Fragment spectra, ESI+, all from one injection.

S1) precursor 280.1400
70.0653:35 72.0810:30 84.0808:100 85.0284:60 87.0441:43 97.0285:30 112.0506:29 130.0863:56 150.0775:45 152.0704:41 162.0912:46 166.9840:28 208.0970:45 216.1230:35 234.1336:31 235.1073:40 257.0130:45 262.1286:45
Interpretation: Tentative composition C11H22NO7+. Another ion of the same compound would help confirm this. tR 0.3 min.
Peaks: 70.0653: C4H8N+ | 72.0810: C4H10N+ | 84.0808: C5H10N+ | 85.0284: C4H5O2+ | 87.0441: C4H7O2+ | 97.0285: C5H5O2+ | 130.0863: C6H12NO2+ | 150.0775: C5H12NO4+ | 152.0704: C8H10NO2+ | 162.0912: C10H12NO+ | 208.0970: C11H14NO3+ (loss of H8O4) | 216.1230: C10H18NO4+ (loss of CH2O2 + H2O) | 234.1336: C10H20NO5+ (loss of CH2O2) | 262.1286: C11H20NO6+ (loss of H2O)

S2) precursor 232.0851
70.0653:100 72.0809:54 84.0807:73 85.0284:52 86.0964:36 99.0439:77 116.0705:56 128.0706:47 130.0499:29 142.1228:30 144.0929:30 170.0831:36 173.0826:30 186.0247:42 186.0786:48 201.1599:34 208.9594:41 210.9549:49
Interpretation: Losses from the precursor: CH2O2 to 186.0786. By mass alone: 116.0705 C5H10NO2+, 86.0964 C5H12N+, 85.0284 C4H5O2+, 84.0807 C5H10N+, 72.0809 C4H10N+, 70.0653 C4H8N+. Commonly read as 86.0964 (leucine or isoleucine immonium), 84.0807 (lysine or pipecolate immonium), 70.0653 (proline immonium), though other structures fit. Formula: undetermined. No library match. tR 0.4 min.

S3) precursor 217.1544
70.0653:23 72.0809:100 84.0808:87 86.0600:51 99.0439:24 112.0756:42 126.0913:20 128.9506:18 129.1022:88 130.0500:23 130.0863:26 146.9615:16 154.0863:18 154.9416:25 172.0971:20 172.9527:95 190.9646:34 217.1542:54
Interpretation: Tentative composition C10H21N2O3+. tR 0.4 min.
Peaks: 70.0653: C4H8N+ | 72.0809: C4H10N+ | 84.0808: C5H10N+ | 86.0600: C4H8NO+ | 99.0439: C5H7O2+ | 112.0756: C6H10NO+ | 126.0913: C7H12NO+ (loss of C3H9NO2) | 129.1022: C6H13N2O+ (loss of C4H8O2) | 130.0500: C5H8NO3+ (loss of C5H13N) | 130.0863: C6H12NO2+ (loss of C4H9NO) | 154.0863: C8H12NO2+ (loss of C2H9NO) | 172.0971: C8H14NO3+ (loss of C2H7N) | 217.1542: C10H21N2O3+ precursor

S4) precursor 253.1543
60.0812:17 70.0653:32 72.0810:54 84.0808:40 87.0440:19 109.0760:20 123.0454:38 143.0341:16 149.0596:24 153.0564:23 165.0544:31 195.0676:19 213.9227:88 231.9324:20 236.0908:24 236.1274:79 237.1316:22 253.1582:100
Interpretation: Losses from the precursor: NH3 to 236.1274. By mass alone: 109.0760 C6H9N2+, 87.0440 C4H7O2+, 84.0808 C5H10N+, 72.0810 C4H10N+, 70.0653 C4H8N+, 60.0812 C3H10N+. Commonly read as 84.0808 (lysine or pipecolate immonium), 70.0653 (proline immonium), though other structures fit. Formula: undetermined. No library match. tR 0.4 min.

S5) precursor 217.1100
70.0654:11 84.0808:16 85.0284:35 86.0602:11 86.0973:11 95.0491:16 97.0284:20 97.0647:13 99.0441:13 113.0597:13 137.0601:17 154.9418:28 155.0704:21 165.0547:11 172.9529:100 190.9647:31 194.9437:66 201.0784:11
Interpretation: By mass alone: 86.0973 C5H12N+, 86.0602 C4H8NO+, 84.0808 C5H10N+, 70.0654 C4H8N+. Commonly read as 84.0808 (lysine or pipecolate immonium), though other structures fit. Formula: undetermined. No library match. tR 0.5 min.

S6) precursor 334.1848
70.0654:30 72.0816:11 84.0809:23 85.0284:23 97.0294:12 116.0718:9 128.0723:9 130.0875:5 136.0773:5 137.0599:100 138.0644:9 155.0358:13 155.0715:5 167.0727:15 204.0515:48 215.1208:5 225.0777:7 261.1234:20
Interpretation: By mass alone: 130.0875 C6H12NO2+, 116.0718 C5H10NO2+, 97.0294 C5H5O2+, 85.0284 C4H5O2+, 84.0809 C5H10N+, 72.0816 C4H10N+, 70.0654 C4H8N+. Commonly read as 84.0809 (lysine or pipecolate immonium), 70.0654 (proline immonium), though other structures fit. Formula: undetermined. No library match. tR 0.5 min.

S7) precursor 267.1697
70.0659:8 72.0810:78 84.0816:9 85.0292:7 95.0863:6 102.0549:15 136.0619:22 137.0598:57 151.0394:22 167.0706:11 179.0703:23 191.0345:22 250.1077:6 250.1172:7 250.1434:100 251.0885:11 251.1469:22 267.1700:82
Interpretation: [M+H]+ of C14H22N2O3; best candidate, uncertain: COc1cc(CCC(=O)NCCCCN)ccc1O. Class: Phenols. tR 0.6 min.
Peaks: 70.0659: C4H8N+ | 72.0810: C4H10N+ | 84.0816: C5H10N+ | 85.0292: C4H5O2+ | 95.0863: C7H11+ | 102.0549: C4H8NO2+ | 137.0598: C8H9O2+ | 151.0394: C8H7O3+ | 167.0706: C9H11O3+ | 179.0703: C10H11O3+ (loss of C4H12N2) | 250.1434: C14H20NO3+ (loss of NH3) | 267.1700: C14H23N2O3+ precursor
Candidates for C14H22N2O3 [M+H]+, with the chance of each: COc1cc(CCC(=O)NCCCCN)ccc1O 54% | COc1ccc(CCC(=O)NCCCCN)cc1O (in silico) 4% | something else 42%

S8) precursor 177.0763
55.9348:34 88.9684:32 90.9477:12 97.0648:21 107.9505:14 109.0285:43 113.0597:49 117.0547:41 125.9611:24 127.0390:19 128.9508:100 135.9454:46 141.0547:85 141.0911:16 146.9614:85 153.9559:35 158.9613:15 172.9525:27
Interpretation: Ion formula C7H13O5+; adduct and structure open. Some main peaks are unassigned, so the spectrum may be mixed. tR 0.7 min.

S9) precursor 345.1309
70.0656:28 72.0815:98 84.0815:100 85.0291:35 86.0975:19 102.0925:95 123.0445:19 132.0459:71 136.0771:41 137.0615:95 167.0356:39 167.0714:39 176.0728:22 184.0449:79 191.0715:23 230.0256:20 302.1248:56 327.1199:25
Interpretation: Losses from the precursor: H2O to 327.1199, HNCO to 302.1248. By mass alone: 102.0925 C5H12NO+, 86.0975 C5H12N+, 85.0291 C4H5O2+, 84.0815 C5H10N+, 72.0815 C4H10N+, 70.0656 C4H8N+. Commonly read as 86.0975 (leucine or isoleucine immonium), 84.0815 (lysine or pipecolate immonium), 70.0656 (proline immonium), though other structures fit. Formula: undetermined. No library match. tR 0.7 min.

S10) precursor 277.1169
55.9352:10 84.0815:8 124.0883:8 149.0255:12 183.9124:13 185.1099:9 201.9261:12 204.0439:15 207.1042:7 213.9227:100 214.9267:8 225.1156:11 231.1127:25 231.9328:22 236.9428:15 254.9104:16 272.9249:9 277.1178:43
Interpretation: Tentative composition C12H18N2NaO4+. Another ion of the same compound would help confirm this. Some main peaks are unassigned, so the spectrum may be mixed. tR 0.7 min.

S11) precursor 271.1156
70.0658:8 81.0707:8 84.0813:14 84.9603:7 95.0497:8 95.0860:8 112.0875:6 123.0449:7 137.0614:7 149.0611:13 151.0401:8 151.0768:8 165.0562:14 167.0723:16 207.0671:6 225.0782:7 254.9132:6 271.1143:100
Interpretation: By mass alone: 95.0860 C7H11+, 84.0813 C5H10N+, 81.0707 C6H9+, 70.0658 C4H8N+. Commonly read as 84.0813 (lysine or pipecolate immonium), 70.0658 (proline immonium), though other structures fit. Formula: undetermined. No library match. tR 0.7 min.

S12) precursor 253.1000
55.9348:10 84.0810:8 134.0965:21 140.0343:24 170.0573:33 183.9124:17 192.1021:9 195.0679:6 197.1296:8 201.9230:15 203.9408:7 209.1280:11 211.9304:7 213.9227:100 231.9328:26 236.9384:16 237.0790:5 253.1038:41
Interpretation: Tentative composition C8H17N2O7+. Another ion of the same compound would help confirm this. Some main peaks are unassigned, so the spectrum may be mixed. tR 0.7 min.

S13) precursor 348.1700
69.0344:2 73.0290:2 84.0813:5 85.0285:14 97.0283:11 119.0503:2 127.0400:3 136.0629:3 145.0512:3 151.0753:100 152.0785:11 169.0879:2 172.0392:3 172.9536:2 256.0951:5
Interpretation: By mass alone: 85.0285 C4H5O2+, 84.0813 C5H10N+. Formula: undetermined. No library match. tR 0.7 min.

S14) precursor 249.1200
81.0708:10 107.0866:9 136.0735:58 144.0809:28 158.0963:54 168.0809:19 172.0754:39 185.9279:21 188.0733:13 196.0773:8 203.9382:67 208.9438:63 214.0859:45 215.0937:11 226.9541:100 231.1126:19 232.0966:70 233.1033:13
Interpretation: By mass alone: 107.0866 C8H11+, 81.0708 C6H9+. Formula: undetermined. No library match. tR 0.9 min.

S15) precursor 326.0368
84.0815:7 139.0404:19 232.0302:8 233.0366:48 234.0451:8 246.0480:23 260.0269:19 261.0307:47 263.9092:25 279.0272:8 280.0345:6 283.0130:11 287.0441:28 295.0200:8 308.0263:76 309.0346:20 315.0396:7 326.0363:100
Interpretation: Likely Urothion, CSc1c(C(O)CO)sc2nc3nc(N)[nH]c(=O)c3nc12 (C11H11N5O3S2, [M+H]+). Class: Pteridines and derivatives. tR 1.1 min.
Peaks: 234.0451: C9H8N5OS+ (loss of C2H4O2S) | 260.0269: C7H10N5O2S2+ (loss of C4H2O) | 280.0345: C10H10N5OS2+ (loss of CH2O2) | 308.0263: C11H10N5O2S2+ (loss of H2O) | 326.0363: C11H12N5O3S2+ precursor
Candidates for C11H11N5O3S2 [M+H]+, with the chance of each: Urothion, CSc1c(C(O)CO)sc2nc3nc(N)[nH]c(=O)c3nc12 74% | something else 26%

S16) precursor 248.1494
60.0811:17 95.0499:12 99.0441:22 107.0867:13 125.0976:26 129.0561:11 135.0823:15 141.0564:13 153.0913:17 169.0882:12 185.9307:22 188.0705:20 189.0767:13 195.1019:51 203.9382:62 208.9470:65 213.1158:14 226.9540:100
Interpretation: C11H22NO5+; most likely C11H18O5 as [M+NH4]+. No structure assigned. Some main peaks are unassigned, so the spectrum may be mixed. tR 1.1 min.

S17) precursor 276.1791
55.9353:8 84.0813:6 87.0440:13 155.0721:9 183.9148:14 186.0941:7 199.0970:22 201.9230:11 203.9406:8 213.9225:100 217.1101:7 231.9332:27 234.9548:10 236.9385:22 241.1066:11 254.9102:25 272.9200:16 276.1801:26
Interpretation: By mass alone: 87.0440 C4H7O2+, 84.0813 C5H10N+. Formula: undetermined. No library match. tR 1.2 min.

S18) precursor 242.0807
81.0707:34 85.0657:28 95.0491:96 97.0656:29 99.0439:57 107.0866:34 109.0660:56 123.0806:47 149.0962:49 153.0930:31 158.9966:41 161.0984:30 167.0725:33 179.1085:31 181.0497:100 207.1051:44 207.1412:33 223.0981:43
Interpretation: By mass alone: 109.0660 C7H9O+, 107.0866 C8H11+, 81.0707 C6H9+. Formula: undetermined. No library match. tR 1.3 min.

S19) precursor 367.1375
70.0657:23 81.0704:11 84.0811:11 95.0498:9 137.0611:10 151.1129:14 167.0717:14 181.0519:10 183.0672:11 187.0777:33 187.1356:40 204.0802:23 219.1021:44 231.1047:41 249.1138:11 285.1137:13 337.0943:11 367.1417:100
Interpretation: By mass alone: 151.1129 C10H15O+, 84.0811 C5H10N+, 81.0704 C6H9+, 70.0657 C4H8N+. Commonly read as 84.0811 (lysine or pipecolate immonium), 70.0657 (proline immonium), though other structures fit. Formula: undetermined. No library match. tR 1.4 min.

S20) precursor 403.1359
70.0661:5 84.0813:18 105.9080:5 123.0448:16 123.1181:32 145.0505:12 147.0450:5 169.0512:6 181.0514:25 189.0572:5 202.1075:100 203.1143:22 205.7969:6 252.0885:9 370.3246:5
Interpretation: By mass alone: 123.1181 C9H15+, 84.0813 C5H10N+, 70.0661 C4H8N+. Commonly read as 84.0813 (lysine or pipecolate immonium), though other structures fit. Candidate ion formulas, none certain: C16H23N2O10+ (88% of fragment height). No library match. tR 1.5 min.

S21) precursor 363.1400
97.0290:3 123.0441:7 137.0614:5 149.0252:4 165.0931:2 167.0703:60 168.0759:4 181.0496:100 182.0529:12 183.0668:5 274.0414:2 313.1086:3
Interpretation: Tentative composition C19H23O7+. tR 1.5 min.
Peaks: 123.0441: C7H7O2+ | 167.0703: C9H11O3+ | 181.0496: C9H9O4+ | 183.0668: C9H11O4+

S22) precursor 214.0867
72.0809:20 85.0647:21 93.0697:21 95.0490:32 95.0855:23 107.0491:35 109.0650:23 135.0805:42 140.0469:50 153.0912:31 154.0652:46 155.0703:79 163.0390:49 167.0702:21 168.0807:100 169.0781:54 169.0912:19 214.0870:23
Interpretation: Tentative composition C13H12NO2+. Another ion of the same compound would help confirm this. tR 1.5 min.

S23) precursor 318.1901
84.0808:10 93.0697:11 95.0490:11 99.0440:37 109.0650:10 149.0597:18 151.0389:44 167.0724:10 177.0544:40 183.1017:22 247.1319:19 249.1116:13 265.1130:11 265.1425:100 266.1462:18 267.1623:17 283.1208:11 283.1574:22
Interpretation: Reads as calcium adduct ion (CaC15H34O2S+). tR 1.8 min.

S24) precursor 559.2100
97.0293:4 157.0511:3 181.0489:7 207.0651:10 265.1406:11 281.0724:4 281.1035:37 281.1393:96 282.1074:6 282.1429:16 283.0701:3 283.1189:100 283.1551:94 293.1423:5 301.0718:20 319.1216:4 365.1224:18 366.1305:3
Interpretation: Candidate ion formulas, none certain: C24H35N2O13+ (100% of fragment height). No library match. tR 1.9 min.

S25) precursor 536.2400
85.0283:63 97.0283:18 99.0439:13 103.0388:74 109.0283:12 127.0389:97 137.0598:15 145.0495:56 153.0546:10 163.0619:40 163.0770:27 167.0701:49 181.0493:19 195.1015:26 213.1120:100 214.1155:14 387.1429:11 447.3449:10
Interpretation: By mass alone: 103.0388 C4H7O3+, 85.0283 C4H5O2+. Formula: undetermined. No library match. tR 2.1 min.

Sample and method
Sample origin: Homo sapiens
Instrument: Q Exactive
Preparation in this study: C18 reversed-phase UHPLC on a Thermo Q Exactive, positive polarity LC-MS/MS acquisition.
Method: C18 RP-UHPLC, positive mode, Q Exactive
Material: feces
Study: ONR HumanStudy
Accession: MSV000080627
